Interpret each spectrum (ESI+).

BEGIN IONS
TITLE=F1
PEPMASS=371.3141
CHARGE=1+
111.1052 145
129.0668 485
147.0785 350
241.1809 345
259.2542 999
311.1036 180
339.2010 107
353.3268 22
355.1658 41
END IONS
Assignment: Ion formula probably C22H43O4+. A better scan would help confirm this. Much of the strong signal is not assigned to this ion. Eluted at 11.8 min.

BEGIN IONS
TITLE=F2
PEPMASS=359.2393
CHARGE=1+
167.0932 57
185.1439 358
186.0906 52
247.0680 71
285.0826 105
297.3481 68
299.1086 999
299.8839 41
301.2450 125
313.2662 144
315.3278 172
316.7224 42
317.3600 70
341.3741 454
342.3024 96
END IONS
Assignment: Reads as siloxane background ion. A better scan would help confirm this. (p = 0.93). Eluted at 11.8 min.

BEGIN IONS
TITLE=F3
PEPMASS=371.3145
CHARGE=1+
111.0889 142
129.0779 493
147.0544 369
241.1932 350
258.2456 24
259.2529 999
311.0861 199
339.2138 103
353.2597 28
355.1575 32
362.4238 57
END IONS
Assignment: Ion formula probably C22H43O4+. A better scan would help confirm this. Much of the strong signal is not assigned to this ion. Eluted at 11.8 min.

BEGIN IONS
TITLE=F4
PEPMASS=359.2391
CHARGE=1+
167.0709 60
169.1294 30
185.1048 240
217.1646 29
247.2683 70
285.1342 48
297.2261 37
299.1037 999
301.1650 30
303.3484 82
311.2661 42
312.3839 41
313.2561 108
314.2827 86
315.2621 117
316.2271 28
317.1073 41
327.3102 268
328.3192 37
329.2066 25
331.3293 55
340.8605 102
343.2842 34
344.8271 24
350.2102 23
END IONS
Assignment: Reads as siloxane background ion. A better scan would help confirm this. (p = 0.93). Eluted at 11.8 min.

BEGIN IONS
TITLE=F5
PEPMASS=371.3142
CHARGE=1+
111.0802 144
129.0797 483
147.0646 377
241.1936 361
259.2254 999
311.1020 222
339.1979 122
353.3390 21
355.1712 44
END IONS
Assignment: Ion formula probably C22H43O4+. A better scan would help confirm this. (p = 0.74). Eluted at 11.8 min.
Annotated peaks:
  111.0802: C7H11O+
  147.0646: C6H11O4+
  259.2254: C15H31O3+

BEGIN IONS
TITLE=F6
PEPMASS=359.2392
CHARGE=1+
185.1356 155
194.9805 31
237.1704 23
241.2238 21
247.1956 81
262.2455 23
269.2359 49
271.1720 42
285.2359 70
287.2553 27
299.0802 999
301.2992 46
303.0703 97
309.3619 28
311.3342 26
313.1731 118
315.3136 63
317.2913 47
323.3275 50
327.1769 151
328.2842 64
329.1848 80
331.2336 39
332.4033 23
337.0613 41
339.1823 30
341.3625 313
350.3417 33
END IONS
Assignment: Reads as siloxane background ion. A better scan would help confirm this. (p = 0.93). Eluted at 11.9 min.

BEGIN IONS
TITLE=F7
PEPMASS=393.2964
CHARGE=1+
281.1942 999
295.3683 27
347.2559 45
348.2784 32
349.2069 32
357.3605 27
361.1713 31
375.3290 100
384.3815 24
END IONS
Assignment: Ion formula probably C22H42NaO4+. Another ion of the same compound would help confirm this. Much of the strong signal is not assigned to this ion. Eluted at 11.9 min.

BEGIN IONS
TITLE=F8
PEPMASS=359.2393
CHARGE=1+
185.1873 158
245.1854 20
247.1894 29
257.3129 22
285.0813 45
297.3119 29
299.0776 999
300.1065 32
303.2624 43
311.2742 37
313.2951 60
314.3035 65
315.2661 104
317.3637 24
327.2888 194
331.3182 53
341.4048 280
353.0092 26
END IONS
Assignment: Reads as siloxane background ion. A better scan would help confirm this. (p = 0.93). Eluted at 11.9 min.

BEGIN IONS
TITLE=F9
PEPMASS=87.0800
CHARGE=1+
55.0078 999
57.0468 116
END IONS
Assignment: Ion formula probably C5H11O+. A better scan would help confirm this. Much of the strong signal is not assigned to this ion. Eluted at 11.9 min.

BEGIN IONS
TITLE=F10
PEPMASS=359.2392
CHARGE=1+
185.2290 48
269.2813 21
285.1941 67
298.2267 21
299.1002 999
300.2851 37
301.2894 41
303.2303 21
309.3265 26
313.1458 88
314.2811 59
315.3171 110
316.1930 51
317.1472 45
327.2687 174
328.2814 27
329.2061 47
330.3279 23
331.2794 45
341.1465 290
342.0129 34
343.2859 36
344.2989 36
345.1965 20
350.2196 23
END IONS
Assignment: Reads as siloxane background ion. A better scan would help confirm this. (p = 0.93). Eluted at 11.9 min.

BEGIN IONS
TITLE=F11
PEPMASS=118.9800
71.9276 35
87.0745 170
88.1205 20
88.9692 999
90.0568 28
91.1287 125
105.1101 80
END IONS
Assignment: Reads as inorganic or metal-containing ion. A better scan would help confirm this. (p = 0.78). Eluted at 11.9 min.

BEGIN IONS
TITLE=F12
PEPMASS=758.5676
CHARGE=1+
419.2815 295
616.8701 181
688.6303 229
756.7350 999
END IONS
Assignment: Ion formula probably C42H81NO8P+. A better scan would help confirm this. Eluted at 11.9 min.

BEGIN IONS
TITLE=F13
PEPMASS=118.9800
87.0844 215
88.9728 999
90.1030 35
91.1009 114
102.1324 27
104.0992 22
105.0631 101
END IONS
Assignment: Reads as inorganic or metal-containing ion. A better scan would help confirm this. (p = 0.78). Eluted at 11.9 min.

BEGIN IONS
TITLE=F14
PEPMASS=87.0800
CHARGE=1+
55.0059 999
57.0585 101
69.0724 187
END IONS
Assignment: The ion is C5H11O+. A better scan would help confirm this. Much of the strong signal is not assigned to this ion. Eluted at 11.9 min.

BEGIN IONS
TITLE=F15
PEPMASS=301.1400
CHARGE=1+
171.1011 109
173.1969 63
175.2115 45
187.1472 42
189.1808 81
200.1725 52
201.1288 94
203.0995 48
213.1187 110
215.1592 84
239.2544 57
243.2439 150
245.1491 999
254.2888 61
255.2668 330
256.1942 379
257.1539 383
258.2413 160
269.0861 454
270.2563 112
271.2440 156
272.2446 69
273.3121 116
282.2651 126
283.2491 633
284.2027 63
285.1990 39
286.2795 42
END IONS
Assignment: The ion is C16H22NaO4+. Another ion of the same compound would help confirm this. Much of the strong signal is not assigned to this ion. Eluted at 12.0 min.

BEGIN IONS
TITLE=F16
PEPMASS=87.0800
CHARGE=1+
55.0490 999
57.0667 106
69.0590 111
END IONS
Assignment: The ion is C5H11O+. A better scan would help confirm this. Much of the strong signal is not assigned to this ion. Eluted at 12.0 min.

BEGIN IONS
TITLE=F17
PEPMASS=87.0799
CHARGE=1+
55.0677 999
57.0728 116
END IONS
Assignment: The ion is C5H11O+. A better scan would help confirm this. Much of the strong signal is not assigned to this ion. Eluted at 12.0 min.

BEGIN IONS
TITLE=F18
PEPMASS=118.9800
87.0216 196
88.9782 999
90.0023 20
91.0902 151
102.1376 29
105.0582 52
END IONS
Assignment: Reads as inorganic or metal-containing ion. A better scan would help confirm this. (p = 0.78). Eluted at 12.0 min.

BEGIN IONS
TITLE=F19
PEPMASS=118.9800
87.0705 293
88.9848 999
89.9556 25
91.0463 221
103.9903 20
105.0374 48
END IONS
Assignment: Reads as inorganic or metal-containing ion. A better scan would help confirm this. (p = 0.78). Eluted at 12.0 min.

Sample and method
MS platform: LTQ Orbitrap Velos (Thermo Scientific)
Run type: pooled QC
Study: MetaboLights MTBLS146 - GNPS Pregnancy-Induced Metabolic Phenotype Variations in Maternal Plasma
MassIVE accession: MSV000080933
